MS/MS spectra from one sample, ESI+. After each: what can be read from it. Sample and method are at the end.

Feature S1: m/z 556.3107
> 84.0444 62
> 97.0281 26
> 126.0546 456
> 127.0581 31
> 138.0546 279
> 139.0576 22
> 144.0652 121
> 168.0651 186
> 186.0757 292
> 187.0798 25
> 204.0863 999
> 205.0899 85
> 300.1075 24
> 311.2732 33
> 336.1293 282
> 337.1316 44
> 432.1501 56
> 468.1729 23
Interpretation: Best ion formula, uncertain: C28H46NO10+. Confidence 0.68. RT 8.6 min.
Peak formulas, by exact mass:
- 84.0444 = C4H6NO+
- 126.0546 = C6H8NO2+
- 138.0546 = C7H8NO2+
- 144.0652 = C6H10NO3+
- 168.0651 = C8H10NO3+
- 186.0757 = C8H12NO4+
- 204.0863 = C8H14NO5+
- 336.1293 = C13H22NO9+

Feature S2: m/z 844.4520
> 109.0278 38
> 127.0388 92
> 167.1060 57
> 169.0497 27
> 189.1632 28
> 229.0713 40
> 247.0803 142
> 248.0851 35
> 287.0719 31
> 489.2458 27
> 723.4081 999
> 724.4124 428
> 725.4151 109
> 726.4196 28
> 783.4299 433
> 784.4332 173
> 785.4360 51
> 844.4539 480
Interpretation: C44H68NaO14+; most likely C44H68O14 as [M+Na]+. No structure assigned. Class: Prenol lipids. The selected precursor is its M+1 isotope peak. Confidence 0.88. RT 9.3 min.

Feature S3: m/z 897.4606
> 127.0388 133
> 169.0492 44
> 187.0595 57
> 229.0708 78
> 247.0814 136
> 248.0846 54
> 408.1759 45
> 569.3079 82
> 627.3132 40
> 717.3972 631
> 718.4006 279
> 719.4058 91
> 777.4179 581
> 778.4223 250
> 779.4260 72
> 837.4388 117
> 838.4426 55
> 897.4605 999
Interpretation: Precursor loses C2H4O2 to 837.4388, C6H12O6 to 717.3972. RT 12.6 min.

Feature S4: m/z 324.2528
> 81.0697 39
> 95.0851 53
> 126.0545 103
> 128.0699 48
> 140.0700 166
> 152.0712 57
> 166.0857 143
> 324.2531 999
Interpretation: C19H34NO3+; most likely C19H33NO3 as [M+H]+. No structure assigned. Confidence 0.87. RT 12.8 min.
Structure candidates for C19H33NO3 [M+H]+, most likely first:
- melophlin B, CCCCCCCCC(C)CCC(O)=C1C(=O)C(C)N(C)C1=O: 5%
- CC(C)CCCCCCCCCCC(O)=C1C(=O)CN(C)C1=O: 5%
- Melophlin C, CCCCCCCC(C)CCCC(O)=C1C(=O)C(C)N(C)C1=O: 4%
- other: 86%
Peak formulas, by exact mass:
- 81.0697 = C6H9+
- 95.0851 = C7H11+
- 126.0545 = C6H8NO2+ loss of C13H26O
- 128.0699 = C6H10NO2+ loss of C13H24O
- 140.0700 = C7H10NO2+ loss of C12H24O
- 152.0712 = C8H10NO2+ loss of C11H24O
- 166.0857 = C9H12NO2+ loss of C10H22O
- 324.2531 = C19H34NO3+ (precursor)

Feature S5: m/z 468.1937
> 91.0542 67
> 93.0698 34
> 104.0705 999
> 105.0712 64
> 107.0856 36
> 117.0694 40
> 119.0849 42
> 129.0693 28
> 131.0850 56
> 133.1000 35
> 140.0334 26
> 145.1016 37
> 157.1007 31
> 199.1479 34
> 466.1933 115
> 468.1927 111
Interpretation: Fragments with one fitting formula: 131.0850 C10H11+, 104.0705 C4H10NO2+, 91.0542 C7H7+. RT 14.1 min.

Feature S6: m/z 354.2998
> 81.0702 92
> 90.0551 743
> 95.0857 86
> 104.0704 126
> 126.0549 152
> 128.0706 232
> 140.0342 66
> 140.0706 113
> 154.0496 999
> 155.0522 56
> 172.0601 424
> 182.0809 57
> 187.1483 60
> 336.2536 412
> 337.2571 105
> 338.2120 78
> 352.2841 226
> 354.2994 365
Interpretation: Ion formula C21H40NO3+; adduct and structure open. This ion alone may not settle the call. RT 14.2 min.

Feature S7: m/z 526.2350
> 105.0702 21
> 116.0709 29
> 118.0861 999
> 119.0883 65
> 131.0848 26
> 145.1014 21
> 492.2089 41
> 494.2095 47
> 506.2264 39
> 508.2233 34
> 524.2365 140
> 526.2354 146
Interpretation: Fragments with one fitting formula: 118.0861 C5H12NO2+. Tentative formulas, best first: C28H36N3O5S+ 0.19. RT 14.2 min.

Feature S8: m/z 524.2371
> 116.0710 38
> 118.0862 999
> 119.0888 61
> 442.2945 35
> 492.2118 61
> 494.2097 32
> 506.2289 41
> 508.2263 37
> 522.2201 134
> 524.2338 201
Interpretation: Fragments with one fitting formula: 118.0862 C5H12NO2+. Tentative formulas, best first: C28H34N3O7+ 0.38. RT 14.3 min.

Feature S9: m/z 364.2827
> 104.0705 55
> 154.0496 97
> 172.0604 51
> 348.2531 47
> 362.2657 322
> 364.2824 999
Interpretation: Best ion formula, uncertain: C20H39NNaO3+. This ion alone may not settle the call. RT 14.4 min.

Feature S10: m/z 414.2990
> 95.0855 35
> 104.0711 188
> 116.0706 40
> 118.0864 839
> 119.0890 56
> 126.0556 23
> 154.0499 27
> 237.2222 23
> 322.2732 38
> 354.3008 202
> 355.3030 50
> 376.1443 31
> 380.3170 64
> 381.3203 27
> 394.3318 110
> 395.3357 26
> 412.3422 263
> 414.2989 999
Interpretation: Best ion formula, uncertain: C26H40NO3+. Confidence 0.51. RT 15.1 min.
Peak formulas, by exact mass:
- 95.0855 = C7H11+
- 104.0711 = C4H10NO2+
- 116.0706 = C5H10NO2+
- 118.0864 = C5H12NO2+
- 322.2732 = C20H36NO2+ loss of C6H4O
- 414.2989 = C26H40NO3+ (precursor)

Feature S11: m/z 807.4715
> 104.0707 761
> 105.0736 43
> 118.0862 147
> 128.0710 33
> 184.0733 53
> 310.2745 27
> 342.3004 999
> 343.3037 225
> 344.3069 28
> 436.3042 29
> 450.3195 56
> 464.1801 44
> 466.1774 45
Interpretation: Fragments with one fitting formula: 118.0862 C5H12NO2+, 104.0707 C4H10NO2+. RT 15.3 min.

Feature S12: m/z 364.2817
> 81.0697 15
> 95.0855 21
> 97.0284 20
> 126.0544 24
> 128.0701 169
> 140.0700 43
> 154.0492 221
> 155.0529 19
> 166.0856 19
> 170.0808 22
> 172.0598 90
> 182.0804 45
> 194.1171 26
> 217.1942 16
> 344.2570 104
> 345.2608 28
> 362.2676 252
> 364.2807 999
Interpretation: Best ion formula, uncertain: C20H39NNaO3+. This ion alone may not settle the call. RT 15.4 min.

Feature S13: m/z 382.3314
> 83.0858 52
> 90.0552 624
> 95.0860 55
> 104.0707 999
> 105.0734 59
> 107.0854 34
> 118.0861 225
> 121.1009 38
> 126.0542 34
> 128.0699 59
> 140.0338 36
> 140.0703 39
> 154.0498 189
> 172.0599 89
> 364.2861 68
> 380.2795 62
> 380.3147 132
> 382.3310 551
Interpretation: A weak lead: FA 20:1 amide of alanine, C23H43NO3, [M+H]+. Confidence 0.92. RT 15.6 min.
Peak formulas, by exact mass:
- 83.0858 = C6H11+
- 90.0552 = C3H8NO2+
- 95.0860 = C7H11+
- 104.0707 = C4H10NO2+
- 118.0861 = C5H12NO2+
- 128.0699 = C6H10NO2+
- 382.3310 = C23H44NO3+ (precursor)

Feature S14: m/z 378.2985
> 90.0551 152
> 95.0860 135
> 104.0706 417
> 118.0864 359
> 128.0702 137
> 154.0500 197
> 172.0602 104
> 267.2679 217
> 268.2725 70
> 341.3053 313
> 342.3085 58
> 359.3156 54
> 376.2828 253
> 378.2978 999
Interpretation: Best ion formula, uncertain: C21H41NNaO3+. This ion alone may not settle the call. Confidence 0.63. RT 15.6 min.
Peak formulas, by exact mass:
- 90.0551 = C3H8NO2+
- 95.0860 = C7H11+
- 104.0706 = C4H10NO2+
- 118.0864 = C5H12NO2+
- 128.0702 = C6H10NO2+
- 267.2679 = C18H35O+ loss of C3H6NNaO2
- 341.3053 = C21H41O3+ loss of NNa
- 378.2978 = C21H41NNaO3+ (precursor)

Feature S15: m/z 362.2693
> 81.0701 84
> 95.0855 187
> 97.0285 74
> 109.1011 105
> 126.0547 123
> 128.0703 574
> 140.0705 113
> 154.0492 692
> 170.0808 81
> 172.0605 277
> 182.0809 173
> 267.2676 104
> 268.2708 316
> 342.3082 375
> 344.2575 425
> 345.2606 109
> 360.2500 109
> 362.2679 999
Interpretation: C22H36NO3+; most likely C22H35NO3 as [M+H]+. No structure assigned. Confidence 0.79. RT 15.6 min.
Peak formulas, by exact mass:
- 81.0701 = C6H9+
- 95.0855 = C7H11+
- 97.0285 = C5H5O2+
- 109.1011 = C8H13+
- 126.0547 = C6H8NO2+
- 128.0703 = C6H10NO2+
- 140.0705 = C7H10NO2+
- 154.0492 = C7H8NO3+
- 170.0808 = C8H12NO3+ loss of C14H24
- 182.0809 = C9H12NO3+ loss of C13H24
- 344.2575 = C22H34NO2+ loss of H2O
- 362.2679 = C22H36NO3+ (precursor)

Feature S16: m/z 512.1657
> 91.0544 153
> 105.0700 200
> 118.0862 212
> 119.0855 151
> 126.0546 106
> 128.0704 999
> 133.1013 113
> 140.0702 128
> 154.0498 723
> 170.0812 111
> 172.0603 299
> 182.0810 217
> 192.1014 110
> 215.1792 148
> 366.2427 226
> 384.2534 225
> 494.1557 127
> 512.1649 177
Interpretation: Precursor loses H2O to 494.1557. Fragments with one fitting formula: 133.1013 C10H13+, 119.0855 C9H11+, 118.0862 C5H12NO2+, 105.0700 C8H9+, 91.0544 C7H7+. Tentative formulas, best first: C30H26NO7+ 0.28; C25H26N3O9+ 0.25. RT 15.6 min.

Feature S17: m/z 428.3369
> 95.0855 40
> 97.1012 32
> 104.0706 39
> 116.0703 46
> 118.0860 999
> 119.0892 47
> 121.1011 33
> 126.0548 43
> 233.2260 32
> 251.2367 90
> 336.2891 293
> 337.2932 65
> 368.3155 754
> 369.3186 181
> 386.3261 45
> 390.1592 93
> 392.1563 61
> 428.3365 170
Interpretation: C24H46NO5+; most likely C24H45NO5 as [M+H]+. No structure assigned. Class: Carboxylic acids and derivatives. Confidence 0.81. RT 15.7 min.
Peak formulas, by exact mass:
- 116.0703 = C5H10NO2+
- 118.0860 = C5H12NO2+
- 126.0548 = C6H8NO2+
- 251.2367 = C17H31O+ loss of C7H15NO4
- 336.2891 = C21H38NO2+ loss of C3H8O3
- 368.3155 = C22H42NO3+ loss of C2H4O2
- 386.3261 = C22H44NO4+ loss of C2H2O
- 428.3365 = C24H46NO5+ (precursor)

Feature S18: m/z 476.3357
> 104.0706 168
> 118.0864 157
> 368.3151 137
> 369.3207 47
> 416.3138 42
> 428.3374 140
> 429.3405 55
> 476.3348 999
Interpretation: Best ion formula, uncertain: C28H46NO5+. Confidence 0.51. RT 16.0 min.
Structure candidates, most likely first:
- CCOC(=O)CNC(=O)CCC(C)C1CCC2C3C(O)CC4CC(O)CCC4(C)C3CC(O)C12C as [M+H-H2O]+: 12%
- COC(=O)C(C)NC(=O)CCC(C)C1CCC2C3C(O)CC4CC(=O)CCC4(C)C3CCC12C as [M+H]+: 3%
- other: 85%
Peak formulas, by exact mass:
- 104.0706 = C4H10NO2+
- 118.0864 = C5H12NO2+
- 368.3151 = C22H42NO3+ loss of C6H4O2
- 416.3138 = C26H42NO3+ loss of C2H4O2
- 476.3348 = C28H46NO5+ (precursor)

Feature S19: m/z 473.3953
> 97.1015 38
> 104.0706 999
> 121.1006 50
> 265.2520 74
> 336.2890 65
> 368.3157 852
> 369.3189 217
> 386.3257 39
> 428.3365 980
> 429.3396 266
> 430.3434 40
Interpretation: Precursor loses C2H7N to 428.3365. Fragments with one fitting formula: 121.1006 C9H13+, 104.0706 C4H10NO2+. Tentative formulas, best first: C26H53N2O5+ 0.19. RT 16.1 min.

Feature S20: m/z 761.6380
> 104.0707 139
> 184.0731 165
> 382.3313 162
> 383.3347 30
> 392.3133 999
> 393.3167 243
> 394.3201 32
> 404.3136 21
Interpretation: Best ion formula, uncertain: C44H86N2NaO6+. Confidence 0.83. RT 16.4 min.
Peak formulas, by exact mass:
- 104.0707 = C4H10NO2+
- 382.3313 = C23H44NO3+

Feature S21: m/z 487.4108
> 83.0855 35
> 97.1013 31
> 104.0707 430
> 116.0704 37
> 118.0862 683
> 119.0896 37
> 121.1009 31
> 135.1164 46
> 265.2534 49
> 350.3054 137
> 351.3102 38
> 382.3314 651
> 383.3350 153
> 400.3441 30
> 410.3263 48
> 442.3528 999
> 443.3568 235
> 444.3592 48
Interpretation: Best ion formula, uncertain: C27H55N2O5+. Confidence 0.51. RT 16.5 min.
Peak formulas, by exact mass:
- 104.0707 = C4H10NO2+
- 118.0862 = C5H12NO2+
- 135.1164 = C10H15+
- 265.2534 = C18H33O+
- 382.3314 = C23H44NO3+ loss of C4H11NO2
- 410.3263 = C24H44NO4+ loss of C3H11NO
- 442.3528 = C25H48NO5+ loss of C2H7N

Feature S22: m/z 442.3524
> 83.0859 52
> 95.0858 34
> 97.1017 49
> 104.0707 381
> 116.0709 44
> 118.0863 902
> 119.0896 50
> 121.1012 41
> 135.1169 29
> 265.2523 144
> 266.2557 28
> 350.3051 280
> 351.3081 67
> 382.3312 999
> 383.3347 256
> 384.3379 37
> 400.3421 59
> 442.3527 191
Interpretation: C25H48NO5+; most likely C25H47NO5 as [M+H]+. No structure assigned. Confidence 0.72. RT 16.5 min.
Peak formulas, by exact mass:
- 83.0859 = C6H11+
- 97.1017 = C7H13+
- 104.0707 = C4H10NO2+
- 116.0709 = C5H10NO2+
- 118.0863 = C5H12NO2+
- 121.1012 = C9H13+
- 265.2523 = C18H33O+ loss of C7H15NO4
- 350.3051 = C22H40NO2+ loss of C3H8O3
- 382.3312 = C23H44NO3+ loss of C2H4O2
- 400.3421 = C23H46NO4+ loss of C2H2O
- 442.3527 = C25H48NO5+ (precursor)

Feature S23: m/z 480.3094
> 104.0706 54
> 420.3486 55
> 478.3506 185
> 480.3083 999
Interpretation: Best ion formula, uncertain: C25H47KNO5+. This ion alone may not settle the call. RT 16.5 min.

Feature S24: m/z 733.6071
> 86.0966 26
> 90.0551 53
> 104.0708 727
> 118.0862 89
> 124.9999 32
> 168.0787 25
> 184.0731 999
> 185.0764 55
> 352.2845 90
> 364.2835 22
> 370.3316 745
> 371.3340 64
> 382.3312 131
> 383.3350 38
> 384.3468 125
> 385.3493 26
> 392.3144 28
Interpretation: Fragments with one fitting formula: 118.0862 C5H12NO2+, 104.0708 C4H10NO2+, 90.0551 C3H8NO2+. RT 16.6 min.

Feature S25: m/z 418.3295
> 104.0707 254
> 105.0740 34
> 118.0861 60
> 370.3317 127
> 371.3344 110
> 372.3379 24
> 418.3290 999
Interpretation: C24H45NNaO3+; most likely C24H45NO3 as [M+Na]+. No structure assigned. Class: Carboxylic acids and derivatives. This ion alone may not settle the call. Confidence 0.81. RT 16.6 min.
Peak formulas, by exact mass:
- 104.0707 = C4H10NO2+
- 118.0861 = C5H12NO2+
- 370.3317 = C22H44NO3+ loss of C2HNa
- 418.3290 = C24H45NNaO3+ (precursor)

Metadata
Organism: Melophlus (sponge)
Preparation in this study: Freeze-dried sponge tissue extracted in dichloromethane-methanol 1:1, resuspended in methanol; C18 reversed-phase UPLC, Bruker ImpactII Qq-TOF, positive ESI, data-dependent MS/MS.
Sample metadata: material: frozen sponge tissue; method: C18 reversed phase, positive ESI, Bruker ImpactII Qq-TOF; setting: Guam; extract: dichloromethane-methanol (1:1)
Study: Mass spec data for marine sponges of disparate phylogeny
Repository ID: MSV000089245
